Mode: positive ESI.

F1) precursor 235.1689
57.0703 17 C4H9+ (piece *C(C)(C)C)
58.0736 1
123.0440 1 C7H7O2+
179.1068 23 C11H15O2+ (piece *c1cc(C=O)cc(C(C)(C)C)c1O)
180.1101 4
219.1382 1
235.1691 100 C15H23O2+ precursor
ID: Likely 3,5-Ditert-butyl-4-hydroxybenzaldehyde, CC(C)(C)c1cc(C=O)cc(C(C)(C)C)c1O (C15H22O2, [M+H]+). It comes off at 317 s.
Ranked candidates for C15H22O2 [M+H]+: 3,5-Ditert-butyl-4-hydroxybenzaldehyde, CC(C)(C)c1cc(C=O)cc(C(C)(C)C)c1O (0.88); 3,5-Di-tert-butylsalicylaldehyde, CC(C)(C)c1cc(C=O)c(O)c(C(C)(C)C)c1 (0.06); something else (0.06)

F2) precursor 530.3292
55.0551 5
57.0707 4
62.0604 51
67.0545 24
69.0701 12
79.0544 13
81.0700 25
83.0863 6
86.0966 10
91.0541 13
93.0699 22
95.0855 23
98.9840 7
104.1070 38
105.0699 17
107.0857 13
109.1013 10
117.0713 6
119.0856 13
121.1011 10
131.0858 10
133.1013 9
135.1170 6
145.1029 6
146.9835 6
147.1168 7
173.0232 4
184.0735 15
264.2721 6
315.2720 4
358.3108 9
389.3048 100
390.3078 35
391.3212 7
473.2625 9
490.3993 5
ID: Fragments with one fitting formula: 147.1168 C11H15+, 135.1170 C10H15+, 133.1013 C10H13+, 131.0858 C10H11+, 121.1011 C9H13+, 119.0856 C9H11+, 109.1013 C8H13+, 107.0857 C8H11+, 105.0699 C8H9+, 104.1070 C5H14NO+, 95.0855 C7H11+, 93.0699 C7H9+, 91.0541 C7H7+, 86.0966 C5H12N+, 83.0863 C6H11+, 81.0700 C6H9+, 79.0544 C6H7+, 69.0701 C5H9+, 67.0545 C5H7+, 62.0604 C2H8NO+, 55.0551 C4H7+. Possible markers: 104.1070 (choline). Formula candidates: C31H48NO4S+, score 0.26; C27H48NO9+, score 0.09. It comes off at 316 s.

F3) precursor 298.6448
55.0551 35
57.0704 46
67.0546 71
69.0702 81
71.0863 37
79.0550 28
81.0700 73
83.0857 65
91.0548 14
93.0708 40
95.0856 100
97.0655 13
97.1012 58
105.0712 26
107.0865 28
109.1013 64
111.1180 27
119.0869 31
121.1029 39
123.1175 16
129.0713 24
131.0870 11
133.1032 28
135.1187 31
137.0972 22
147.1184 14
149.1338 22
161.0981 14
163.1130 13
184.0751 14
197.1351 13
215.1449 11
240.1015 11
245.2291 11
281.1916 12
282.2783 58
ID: Fragments with one fitting formula: 97.1012 C7H13+, 97.0655 C6H9O+, 95.0856 C7H11+, 93.0708 C7H9+, 91.0548 C7H7+, 83.0857 C6H11+, 81.0700 C6H9+, 79.0550 C6H7+, 71.0863 C5H11+, 69.0702 C5H9+, 67.0546 C5H7+, 57.0704 C4H9+, 55.0551 C4H7+. It comes off at 317 s.

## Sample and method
Organism: Mus musculus
Acquired on: Q-Exactive
Preparation in this study: Small molecules extracted from mouse lung tissue; positive mode LC-MS/MS on a Q-Exactive.
Genotype: LDLR knockout
Method: positive mode LC-MS/MS, Q-Exactive
Medium: high-fat diet
Material: lung tissue
Dataset: Mouse Lung Tissue Extract
